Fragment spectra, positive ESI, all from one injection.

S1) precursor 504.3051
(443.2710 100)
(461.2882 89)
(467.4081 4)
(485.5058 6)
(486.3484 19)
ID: The ion is C23H48NNaO7P+. A better scan would help confirm this. Much of the strong signal is not assigned to this ion. RT = 9.5 min

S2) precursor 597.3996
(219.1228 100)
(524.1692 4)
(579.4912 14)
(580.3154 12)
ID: Formula candidates: C33H57O9+ (score 0.13, explains 38%). RT = 9.3 min

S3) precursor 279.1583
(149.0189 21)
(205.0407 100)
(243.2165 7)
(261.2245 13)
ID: The ion is C16H23O4+. A better scan would help confirm this. Much of the strong signal is not assigned to this ion. RT = 9.4 min

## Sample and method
Source: Homo sapiens
Acquired on: LTQ Velos ETD
Study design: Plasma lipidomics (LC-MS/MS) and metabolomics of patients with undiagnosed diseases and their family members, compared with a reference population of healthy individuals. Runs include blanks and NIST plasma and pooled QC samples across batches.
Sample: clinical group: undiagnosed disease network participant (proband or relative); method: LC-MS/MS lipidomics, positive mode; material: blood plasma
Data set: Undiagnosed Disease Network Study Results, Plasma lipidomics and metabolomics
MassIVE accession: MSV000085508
